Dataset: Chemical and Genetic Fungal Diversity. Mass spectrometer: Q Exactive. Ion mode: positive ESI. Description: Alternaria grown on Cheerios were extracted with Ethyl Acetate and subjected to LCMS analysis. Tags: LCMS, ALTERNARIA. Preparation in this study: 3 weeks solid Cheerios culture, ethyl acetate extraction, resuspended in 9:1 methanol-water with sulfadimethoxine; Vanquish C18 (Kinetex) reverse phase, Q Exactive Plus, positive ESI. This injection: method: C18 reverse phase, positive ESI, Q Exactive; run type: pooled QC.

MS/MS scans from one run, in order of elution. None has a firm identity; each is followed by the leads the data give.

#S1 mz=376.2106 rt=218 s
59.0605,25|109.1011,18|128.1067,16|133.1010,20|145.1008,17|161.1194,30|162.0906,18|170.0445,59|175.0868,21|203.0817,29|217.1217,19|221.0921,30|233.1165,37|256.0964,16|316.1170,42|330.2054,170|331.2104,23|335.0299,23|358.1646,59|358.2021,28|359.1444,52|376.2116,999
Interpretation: Tentative composition C21H30NO5+. A better scan would help confirm this.
Peak assignments: 376.2116 = C21H30NO5+ precursor; 330.2054 = C20H28NO3+ (CH2O2 lost); 233.1165 = C14H17O3+; 217.1217 = C14H17O2+; 170.0445 = C7H8NO4+; 162.0906 = C10H12NO+; 161.1194 = C11H15N+•; 145.1008 = C11H13+; 133.1010 = C10H13+; 128.1067 = C7H14NO+; 109.1011 = C8H13+

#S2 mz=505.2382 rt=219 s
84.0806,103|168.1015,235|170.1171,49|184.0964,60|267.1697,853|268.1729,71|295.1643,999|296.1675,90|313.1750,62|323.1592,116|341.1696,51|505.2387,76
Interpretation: Formula candidates: C23H41N2O6S2+ 0.67. If right, neutral C23H40N2O6S2, [M+H]+. If C23H41N2O6S2+: fragment formulas: 295.1643 C15H23N2O4+, 267.1697 C14H23N2O3+, 184.0964 C9H14NO3+, 170.1171 C9H16NO2+, 168.1015 C9H14NO2+, 84.0806 C5H10N+.

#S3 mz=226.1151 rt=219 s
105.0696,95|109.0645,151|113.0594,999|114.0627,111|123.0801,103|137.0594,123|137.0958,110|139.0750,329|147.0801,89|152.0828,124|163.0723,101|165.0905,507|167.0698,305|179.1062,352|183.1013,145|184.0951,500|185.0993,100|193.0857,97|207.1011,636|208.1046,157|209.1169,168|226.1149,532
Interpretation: Ion C12H17O4+, likely [M+H]+ of C12H16O4; structure open. What was isolated is the M+1 isotope of that ion.

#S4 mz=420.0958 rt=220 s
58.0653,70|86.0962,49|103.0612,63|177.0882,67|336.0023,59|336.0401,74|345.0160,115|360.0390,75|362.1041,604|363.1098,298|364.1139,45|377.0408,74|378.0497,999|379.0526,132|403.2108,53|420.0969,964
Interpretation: Likely iron adduct ion: FeC18H24N2O6+.

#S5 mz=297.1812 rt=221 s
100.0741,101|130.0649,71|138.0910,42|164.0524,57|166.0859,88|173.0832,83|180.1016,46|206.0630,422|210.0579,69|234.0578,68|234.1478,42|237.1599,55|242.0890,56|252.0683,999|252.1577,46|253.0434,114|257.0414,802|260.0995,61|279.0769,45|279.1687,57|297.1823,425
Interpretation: Ion formula C18H26NaO2+; adduct and structure open. Another ion of the same compound would help confirm this. Much of the strong signal is not assigned to this ion.

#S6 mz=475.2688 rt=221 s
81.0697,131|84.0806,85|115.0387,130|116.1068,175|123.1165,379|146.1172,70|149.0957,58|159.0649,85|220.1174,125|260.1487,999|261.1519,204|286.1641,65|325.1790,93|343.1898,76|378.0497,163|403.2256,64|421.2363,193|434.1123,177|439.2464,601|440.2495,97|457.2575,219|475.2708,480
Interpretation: Tentative composition C27H39O7+. A better scan would help confirm this.

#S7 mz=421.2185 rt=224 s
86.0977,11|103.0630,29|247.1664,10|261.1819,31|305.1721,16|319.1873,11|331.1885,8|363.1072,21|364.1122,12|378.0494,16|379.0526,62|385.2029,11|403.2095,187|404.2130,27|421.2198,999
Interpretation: Ion C21H34NaO7+, likely [M+Na]+ of C21H34O7; structure open. A better scan would help confirm this.
Peak assignments: 421.2198 = C21H34NaO7+ precursor; 403.2095 = C21H32NaO6+ (H2O lost); 331.1885 = C20H27O4+ (CH7NaO3 lost); 319.1873 = C17H28NaO4+; 305.1721 = C16H26NaO4+; 261.1819 = C15H26NaO2+; 247.1664 = C14H24NaO2+

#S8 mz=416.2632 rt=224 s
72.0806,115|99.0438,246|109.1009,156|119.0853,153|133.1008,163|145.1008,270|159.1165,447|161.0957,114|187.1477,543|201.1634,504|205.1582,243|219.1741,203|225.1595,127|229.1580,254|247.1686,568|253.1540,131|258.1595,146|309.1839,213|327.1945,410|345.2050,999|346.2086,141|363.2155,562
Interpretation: Ion C21H38NO7+, likely [M+NH4]+ of C21H34O7; structure open.
Peak assignments: 363.2155 = C21H31O5+ (2 H2O + NH3 lost); 345.2050 = C21H29O4+ (H9NO3 lost); 327.1945 = C21H27O3+ (H11NO4 lost); 219.1741 = C15H23O+; 205.1582 = C14H21O+; 201.1634 = C15H21+; 187.1477 = C14H19+; 161.0957 = C11H13O+; 159.1165 = C12H15+; 145.1008 = C11H13+; 133.1008 = C10H13+; 119.0853 = C9H11+; 109.1009 = C8H13+; 99.0438 = C5H7O2+

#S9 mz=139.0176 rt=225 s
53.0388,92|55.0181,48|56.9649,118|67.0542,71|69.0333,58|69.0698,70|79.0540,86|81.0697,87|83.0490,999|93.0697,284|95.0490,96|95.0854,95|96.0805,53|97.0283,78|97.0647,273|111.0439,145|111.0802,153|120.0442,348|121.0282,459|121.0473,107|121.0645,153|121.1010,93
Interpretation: Unassigned.

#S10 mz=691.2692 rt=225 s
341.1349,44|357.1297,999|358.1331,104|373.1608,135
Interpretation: Formula candidates: C36H44NaO12+ 0.15.

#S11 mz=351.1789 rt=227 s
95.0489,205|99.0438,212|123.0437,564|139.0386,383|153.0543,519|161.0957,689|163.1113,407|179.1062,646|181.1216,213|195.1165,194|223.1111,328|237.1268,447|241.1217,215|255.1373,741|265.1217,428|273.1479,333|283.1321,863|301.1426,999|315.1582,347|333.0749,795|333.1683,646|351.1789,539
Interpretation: Ion C19H27O6+, likely [M+H]+ of C19H26O6; structure open.
Candidates for C19H26O6 [M+H]+, with the chance of each: COC(=O)C(C)=CCCC(C)=CCC1(CC(=O)O)CC(=O)CCC1=O (0.07); C=C(CCC(=O)O)C1CCC2(C)OC3=C(CC12)C(=O)C(OC)CC3O (in silico) (0.03); none of these (0.90)
Peak assignments: 351.1789 = C19H27O6+ precursor; 333.1683 = C19H25O5+ (H2O lost); 315.1582 = C19H23O4+ (2 H2O lost); 301.1426 = C18H21O4+ (CH6O2 lost); 283.1321 = C18H19O3+ (CH8O3 lost); 273.1479 = C17H21O3+ (C2H6O3 lost); 265.1217 = C18H17O2+ (CH10O4 lost); 255.1373 = C17H19O2+ (C2H8O4 lost); 241.1217 = C16H17O2+; 237.1268 = C17H17O+; 223.1111 = C16H15O+; 181.1216 = C11H17O2+; 179.1062 = C11H15O2+; 163.1113 = C11H15O+; 161.0957 = C11H13O+; 153.0543 = C8H9O3+; 139.0386 = C7H7O3+; 123.0437 = C7H7O2+; 99.0438 = C5H7O2+; 95.0489 = C6H7O+

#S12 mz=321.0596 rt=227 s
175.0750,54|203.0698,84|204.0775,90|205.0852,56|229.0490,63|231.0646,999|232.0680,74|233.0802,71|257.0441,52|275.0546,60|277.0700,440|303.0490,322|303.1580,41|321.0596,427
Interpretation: [M+H]+ of C15H12O8; a weak lead is alternarian acid, COc1cc(O)c(C(=O)O)c(-c2c(C)cc(C(=O)O)oc2=O)c1 or something close to it.
Candidates for C15H12O8 [M+H]+, with the chance of each: alternarian acid, COc1cc(O)c(C(=O)O)c(-c2c(C)cc(C(=O)O)oc2=O)c1 (0.10); Alternatain B, COc1cc(O)c(C(=O)O)c(-c2cc(=O)oc(C(=O)O)c2C)c1 (0.05); none of these (0.85)
Peak assignments: 321.0596 = C15H13O8+ precursor; 303.0490 = C15H11O7+ (H2O lost); 277.0700 = C14H13O6+ (CO2 lost); 275.0546 = C14H11O6+ (CH2O2 lost); 257.0441 = C14H9O5+ (CH2O2 + H2O lost); 233.0802 = C13H13O4+ (C2O4 lost); 231.0646 = C13H11O4+ (C2H2O4 lost); 229.0490 = C13H9O4+ (C2H4O4 lost); 205.0852 = C12H13O3+; 203.0698 = C12H11O3+; 175.0750 = C11H11O2+

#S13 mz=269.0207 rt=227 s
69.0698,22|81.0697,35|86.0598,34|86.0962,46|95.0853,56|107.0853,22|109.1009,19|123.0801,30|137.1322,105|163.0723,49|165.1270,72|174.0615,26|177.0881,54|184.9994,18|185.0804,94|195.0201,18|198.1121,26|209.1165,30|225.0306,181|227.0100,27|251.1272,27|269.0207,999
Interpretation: Mass differences fit C2H2O to 227.0100, CO2 to 225.0306.

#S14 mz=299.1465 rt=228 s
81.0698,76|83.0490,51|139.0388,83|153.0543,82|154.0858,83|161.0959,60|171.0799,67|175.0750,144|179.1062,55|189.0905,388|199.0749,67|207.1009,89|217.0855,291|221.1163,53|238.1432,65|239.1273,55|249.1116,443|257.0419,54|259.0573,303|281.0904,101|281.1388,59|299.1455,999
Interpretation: Tentative composition C13H24NaO6+. Another ion of the same compound would help confirm this.

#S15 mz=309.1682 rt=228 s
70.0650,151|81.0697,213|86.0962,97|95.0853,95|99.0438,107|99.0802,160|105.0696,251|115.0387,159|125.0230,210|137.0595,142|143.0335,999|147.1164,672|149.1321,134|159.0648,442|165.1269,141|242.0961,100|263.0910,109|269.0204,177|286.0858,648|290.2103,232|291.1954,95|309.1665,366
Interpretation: Mass differences fit C6H10O5 to 147.1164. Low-mass fragments fit 165.1269 C11H17O+, 159.0648 C7H11O4+, 149.1321 C11H17+, 147.1164 C11H15+, 143.0335 C6H7O4+, 137.0595 C8H9O2+, 125.0230 C6H5O3+, 115.0387 C5H7O3+, 105.0696 C8H9+, 99.0802 C6H11O+, 99.0438 C5H7O2+, 95.0853 C7H11+, 86.0962 C5H12N+, 81.0697 C6H9+, 70.0650 C4H8N+. Commonly read as 70.0650 (proline immonium), though other structures fit.
